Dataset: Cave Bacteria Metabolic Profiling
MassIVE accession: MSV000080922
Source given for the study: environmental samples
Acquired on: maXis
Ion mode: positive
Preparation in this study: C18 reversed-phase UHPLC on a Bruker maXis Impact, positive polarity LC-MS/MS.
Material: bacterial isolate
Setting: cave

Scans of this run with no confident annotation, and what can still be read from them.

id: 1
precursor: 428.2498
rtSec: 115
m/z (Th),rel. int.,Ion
86.0954,615,C5H12N+
101.0695,668,
115.0472,590,
129.0644,629,
130.0488,2952,
147.0766,7026,C5H11N2O3+
147.1127,605,C6H15N2O2+
149.0802,624,
155.1184,941,C8H15N2O+
157.1321,1581,
183.1111,1312,
197.0911,551,C9H13N2O3+
227.1023,1840,C10H15N2O4+
229.1192,864,C10H17N2O4+ (loss of C9H17N3O2)
244.1288,10000,C10H18N3O4+ (loss of C9H16N2O2)
245.1314,1732,
266.1517,1654,
312.1514,615,
Annotation: Ion C19H34N5O6+, likely [M+H]+ of C19H33N5O6; structure open. Class: Polypeptides. This scan alone may not settle the call. (p = 0.88).
Chance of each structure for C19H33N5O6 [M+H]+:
CCC(C)C(NC(=O)C(C)N)C(=O)N1CCCC1C(=O)NC(CCC(N)=O)C(=O)O (in silico) (11%)
CC(C)CC(NC(=O)C(C)N)C(=O)N1CCCC1C(=O)NC(CCC(N)=O)C(=O)O (in silico) (7%)
something else (82%)

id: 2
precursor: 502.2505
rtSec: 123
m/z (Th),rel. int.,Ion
102.0538,820,
133.0580,700,
143.0789,656,
171.0738,1324,
172.0849,694,
187.1077,10000,C8H15N2O3+
188.1079,883,C12H14NO+
189.0877,845,C7H13N2O4+
197.1263,688,
199.0711,1862,C8H11N2O4+
201.1233,3003,C9H17N2O3+
217.0805,1249,
241.0822,770,C10H13N2O5+
244.0939,606,C9H14N3O5+
263.1369,845,
270.1460,883,
298.1373,1218,
312.1556,732,C14H22N3O5+ (loss of C7H14N2O4)
Annotation: Ion C21H36N5O9+, likely [M+H]+ of C21H35N5O9; structure open. This scan alone may not settle the call. (p = 0.82)

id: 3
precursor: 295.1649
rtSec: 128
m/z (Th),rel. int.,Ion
86.0961,10000,C5H12N+
110.0708,2542,
119.0485,4451,C8H7O+ (loss of C7H16N2O3)
120.0798,2698,C8H10N+ (loss of C7H13NO4)
123.0416,2249,C2H7N2O4+ (loss of C13H16)
130.0663,1783,C9H8N+ (loss of C6H15NO4)
132.0826,1907,C9H10N+ (loss of C6H13NO4)
136.0760,9087,C8H10NO+ (loss of C7H13NO3)
137.0288,1379,
137.0814,3831,
140.0775,1814,
141.0664,1736,C6H9N2O2+ (loss of C9H14O2)
150.0477,1473,
159.0894,2434,
165.0547,1504,C9H9O3+ (loss of C6H14N2O)
169.0291,1379,
269.1396,1488,
280.1318,1395,
Annotation: [M+H]+ of C15H22N2O4; a weak lead is H-Leu-Tyr-OH, CC(C)CC(N)C(=O)NC(Cc1ccc(O)cc1)C(=O)O or something close to it. Class: Carboxylic acids and derivatives. (p = 0.54)

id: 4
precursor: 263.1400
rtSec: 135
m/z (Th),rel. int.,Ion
84.0790,3091,C5H10N+ (loss of C9H9NO3)
86.0956,5254,C5H12N+ (loss of C9H7NO3)
91.0540,4487,C7H7+ (loss of C7H12N2O3)
110.0702,2754,
120.0803,10000,C8H10N+ (loss of C6H9NO3)
129.1018,2283,C6H13N2O+ (loss of C8H6O2)
130.0628,3301,
130.0854,2690,C6H12NO2+ (loss of C8H7NO)
132.0813,3042,C9H10N+ (loss of C5H9NO3)
133.0312,2299,
144.0791,3184,C10H10N+ (loss of C4H9NO3)
147.1106,2683,
157.0758,2212,C10H9N2+ (loss of C4H10O3)
159.0901,3970,C10H11N2+ (loss of C4H8O3)
175.0863,4604,C10H11N2O+ (loss of C4H8O2)
244.1655,4165,
245.0892,2556,
263.1371,3271,C14H19N2O3+ precursor
Annotation: Ion C14H19N2O3+, likely [M+H]+ of C14H18N2O3; structure open. This scan alone may not settle the call. (p = 0.78)

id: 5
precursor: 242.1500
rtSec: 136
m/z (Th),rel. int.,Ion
84.0436,7856,C4H6NO+ (loss of C7H14N2O2)
84.0802,4678,C5H10N+ (loss of C6H10N2O3)
86.0958,5952,C5H12N+ (loss of C6H8N2O3)
93.0423,1498,
103.0540,4712,C8H7+ (loss of C3H13N3O3)
110.0704,2974,C5H8N3+ (loss of C6H12O3)
117.0592,1619,
120.0804,10000,C8H10N+ (loss of C3H10N2O3)
121.0653,1689,C8H9O+ (loss of C3H11N3O2)
129.0654,1987,C5H9N2O2+ (loss of C6H11NO)
129.1021,1846,C6H13N2O+ (loss of C5H7NO2)
130.0844,1533,
141.1019,2932,C7H13N2O+ (loss of C4H7NO2)
147.1116,2292,C6H15N2O2+ (loss of C5H5NO)
169.1331,3855,C9H17N2O+ (loss of C2H3NO2)
197.1279,9121,C10H17N2O2+ (loss of CH3NO)
198.1299,1667,
217.1326,1682,
Annotation: [M+H]+ of C11H19N3O3; a weak lead is CC(C)CC1NC(=O)C(CCC(N)=O)NC1=O or something close to it. Class: Carboxylic acids and derivatives. (p = 0.50).
Chance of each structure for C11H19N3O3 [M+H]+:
CC(C)CC1NC(=O)C(CCC(N)=O)NC1=O (37%)
3-(5-butan-2-yl-3,6-dioxopiperazin-2-yl)propanamide, CCC(C)C1NC(=O)C(CCC(N)=O)NC1=O (in silico) (3%)
something else (60%)

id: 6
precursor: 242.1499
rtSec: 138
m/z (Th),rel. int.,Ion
84.0436,3760,C4H6NO+ (loss of C7H14N2O2)
84.0803,3833,C5H10N+ (loss of C6H10N2O3)
86.0966,2300,C5H12N+ (loss of C6H8N2O3)
103.0535,3835,C8H7+ (loss of C3H13N3O3)
110.0704,1401,C5H8N3+ (loss of C6H12O3)
113.1073,1738,C6H13N2+ (loss of C5H7NO3)
115.0855,849,C5H11N2O+ (loss of C6H9NO2)
120.0804,10000,C8H10N+ (loss of C3H10N2O3)
121.0671,1096,
129.0646,1604,C5H9N2O2+ (loss of C6H11NO)
129.1013,2377,C6H13N2O+ (loss of C5H7NO2)
130.0852,4434,C6H12NO2+ (loss of C5H8N2O)
141.1022,1199,C7H13N2O+ (loss of C4H7NO2)
147.1136,1976,C6H15N2O2+ (loss of C5H5NO)
169.1309,1639,
197.1279,6377,C10H17N2O2+ (loss of CH3NO)
198.1290,1281,
217.1305,1752,
Annotation: Ion C11H20N3O3+, likely [M+H]+ of C11H19N3O3; structure open. Class: Carboxylic acids and derivatives. This scan alone may not settle the call. (p = 0.73).
Chance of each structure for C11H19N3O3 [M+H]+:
CC(C)CC1NC(=O)C(CCC(N)=O)NC1=O (30%)
something else (70%)

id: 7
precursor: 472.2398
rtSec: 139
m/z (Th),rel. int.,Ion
102.0540,3064,C4H8NO2+
116.0698,3499,C5H10NO2+
133.0604,1810,C4H9N2O3+
180.1126,7202,C9H14N3O+
181.0972,8208,C9H13N2O2+
183.1126,4604,C9H15N2O2+
199.1073,2830,C9H15N2O3+
201.1227,3750,C9H17N2O3+
208.1079,10000,C10H14N3O2+
209.0927,4404,C10H13N2O3+
211.1069,2542,C10H15N2O3+
227.1021,1561,C10H15N2O4+
229.1180,8721,C10H17N2O4+
229.1538,3521,C11H21N2O3+
338.1326,2573,
355.1602,3674,C15H23N4O6+ (loss of C5H11NO2)
454.2277,7183,C20H32N5O7+ (loss of H2O)
455.2293,1788,
Annotation: Best ion formula, uncertain: C20H34N5O8+. (p = 0.72).
Chance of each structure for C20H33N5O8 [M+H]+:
CC(C)C(NC(=O)C(CCC(=O)O)NC(=O)C1CCCN1C(=O)C(N)CCC(N)=O)C(=O)O (in silico) (13%)
CC(C)C(NC(=O)C(CCC(=O)O)NC(=O)C(CCC(N)=O)NC(=O)C1CCCN1)C(=O)O (in silico) (3%)
something else (84%)

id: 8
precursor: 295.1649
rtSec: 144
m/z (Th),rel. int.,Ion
86.0960,2263,C5H12N+
91.0537,1091,C7H7+
107.0482,961,C7H7O+ (loss of C8H16N2O3)
110.0704,1708,
119.0481,1768,C8H7O+ (loss of C7H16N2O3)
120.0795,692,C8H10N+ (loss of C7H13NO4)
123.0435,2101,C7H7O2+ (loss of C8H16N2O2)
129.1015,1385,C6H13N2O+ (loss of C9H10O3)
136.0748,10000,C8H10NO+ (loss of C7H13NO3)
137.0816,886,C5H13O4+ (loss of C10H10N2)
147.0432,1678,C9H7O2+ (loss of C6H16N2O2)
156.0780,645,
158.0909,616,
159.0884,660,
165.0545,3999,C9H9O3+ (loss of C6H14N2O)
166.0569,625,
175.1188,715,
182.0807,1768,C9H12NO3+ (loss of C6H11NO)
Annotation: [M+H]+ of C15H22N2O4; a weak lead is H-Leu-Tyr-OH, CC(C)CC(N)C(=O)NC(Cc1ccc(O)cc1)C(=O)O or something close to it. Class: Carboxylic acids and derivatives. (p = 0.54).
Chance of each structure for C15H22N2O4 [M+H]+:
H-Leu-Tyr-OH, CC(C)CC(N)C(=O)NC(Cc1ccc(O)cc1)C(=O)O (54%)
Ile-Tyr, CCC(C)C(N)C(=O)NC(Cc1ccc(O)cc1)C(=O)O (9%)
something else (37%)

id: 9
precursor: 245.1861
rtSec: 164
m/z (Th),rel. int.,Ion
84.0432,1561,C4H6NO+ (loss of C8H19NO2)
84.0805,596,C5H10N+ (loss of C7H15NO3)
86.0963,10000,C5H12N+ (loss of C7H13NO3)
87.0988,677,
120.0813,1395,C8H10N+ (loss of C4H15NO3)
132.1013,423,C6H14NO2+ (loss of C6H11NO)
140.0008,506,
141.1023,409,C7H13N2O+ (loss of C5H12O2)
169.1322,557,C9H17N2O+ (loss of C3H8O2)
197.1260,490,
Annotation: Ion C12H25N2O3+, likely [M+H]+ of C12H24N2O3; structure open. Class: Carboxylic acids and derivatives. This scan alone may not settle the call. (p = 0.80).
Chance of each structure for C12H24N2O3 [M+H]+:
Leucylleucine, CC(C)CC(N)C(=O)NC(CC(C)C)C(=O)O (15%)
H-Leu-Ile-OH, CCC(C)C(NC(=O)C(N)CC(C)C)C(=O)O (3%)
something else (82%)

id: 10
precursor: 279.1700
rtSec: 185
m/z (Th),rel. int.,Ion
84.0435,1311,C4H6NO+ (loss of C11H17NO2)
86.0955,5405,C5H12N+ (loss of C10H11NO3)
91.0558,577,C7H7+ (loss of C8H16N2O3)
103.0531,1486,C8H7+ (loss of C7H16N2O3)
120.0800,10000,C8H10N+ (loss of C7H13NO3)
121.0836,939,
130.0498,1475,C5H8NO3+ (loss of C10H15N)
131.0492,640,C9H7O+ (loss of C6H16N2O2)
137.0695,983,C7H9N2O+ (loss of C8H14O2)
141.1018,4329,C7H13N2O+ (loss of C8H10O2)
146.0598,521,C9H8NO+ (loss of C6H15NO2)
152.0930,930,
166.0858,1070,C9H12NO2+ (loss of C6H11NO)
169.0957,1207,C8H13N2O2+ (loss of C7H10O)
199.1232,647,C13H15N2+ (loss of C2H8O3)
217.1321,1165,C13H17N2O+ (loss of C2H6O2)
218.1362,619,
270.1607,730,
Annotation: [M+H]+ of C15H22N2O3; a weak lead is H-Leu-Phe-OH, CC(C)CC(N)C(=O)NC(Cc1ccccc1)C(=O)O or something close to it. (p = 0.54).
Chance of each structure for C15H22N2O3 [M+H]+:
H-Leu-Phe-OH, CC(C)CC(N)C(=O)NC(Cc1ccccc1)C(=O)O (32%)
H-Ile-Phe, CCC(C)C(N)C(=O)NC(Cc1ccccc1)C(=O)O (14%)
something else (54%)

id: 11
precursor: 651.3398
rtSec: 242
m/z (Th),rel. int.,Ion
167.0817,1328,C8H11N2O2+
183.1505,866,C10H19N2O+
184.1075,1721,C8H14N3O2+
195.0784,593,
211.1452,1492,C11H19N2O2+
212.1046,5483,
217.1329,629,C13H17N2O+
229.1564,10000,
230.1599,1393,
244.1331,671,C15H18NO2+
309.1485,1228,
310.2134,694,
326.1747,565,
343.1997,694,
423.2260,652,
423.2975,548,
440.2523,2188,
441.2547,734,
Annotation: Ion C30H47N6O10+, likely [M+H]+ of C30H46N6O10; structure open. This scan alone may not settle the call. (p = 0.71)

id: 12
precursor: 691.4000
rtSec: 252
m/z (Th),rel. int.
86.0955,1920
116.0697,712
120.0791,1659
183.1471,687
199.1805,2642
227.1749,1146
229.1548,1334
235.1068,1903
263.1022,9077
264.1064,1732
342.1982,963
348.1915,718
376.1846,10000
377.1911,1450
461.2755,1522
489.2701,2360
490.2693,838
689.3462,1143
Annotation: Fragments with one fitting formula: 116.0697 C5H10NO2+, 86.0955 C5H12N+. Possible markers: 86.0955 (leucine or isoleucine immonium). Formula: undetermined. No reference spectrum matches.

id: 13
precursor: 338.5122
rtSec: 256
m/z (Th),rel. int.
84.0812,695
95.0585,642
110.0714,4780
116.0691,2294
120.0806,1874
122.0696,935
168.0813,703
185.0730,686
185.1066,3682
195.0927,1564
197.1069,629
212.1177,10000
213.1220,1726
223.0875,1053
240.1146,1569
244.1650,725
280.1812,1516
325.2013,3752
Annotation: Fragments with one fitting formula: 116.0691 C5H10NO2+, 84.0812 C5H10N+. Formula: undetermined. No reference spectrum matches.

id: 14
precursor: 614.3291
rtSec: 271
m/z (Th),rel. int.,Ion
110.0720,1034,C5H8N3+
136.0757,1385,C8H10NO+
183.1473,7158,
185.1631,919,
211.1424,4717,
212.1461,991,
217.1297,1077,C8H17N4O3+
229.0971,2355,C13H13N2O2+
229.1540,2218,C11H21N2O3+
230.1552,1055,
261.1342,10000,
262.1384,2505,
263.1393,969,
289.1294,3933,
290.1339,955,
326.2074,1989,
386.1783,1508,
612.3047,1436,
Annotation: Best ion formula, uncertain: C30H44N7O7+. (p = 0.57)

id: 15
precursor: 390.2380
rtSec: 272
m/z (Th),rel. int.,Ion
91.0545,807,C7H7+
105.0703,691,C8H9+
110.0714,530,C5H8N3+
117.0682,562,C9H9+
120.0808,3711,C8H10N+
130.0644,667,C9H8N+
132.0799,5278,C9H10N+
133.0827,686,
188.1434,10000,C13H18N+
189.1461,1117,
217.1696,543,C14H21N2+ (loss of C7H11NO4)
231.1483,2323,C14H19N2O+ (loss of C7H13NO3)
232.1519,560,
245.1643,2800,C15H21N2O+ (loss of C6H11NO3)
273.1602,624,C16H21N2O2+ (loss of C5H11NO2)
277.1538,6431,C15H21N2O3+ (loss of C6H11NO)
278.1577,1013,
390.2364,641,C21H32N3O4+ precursor
Annotation: Best ion formula, uncertain: C21H32N3O4+. (p = 0.78)
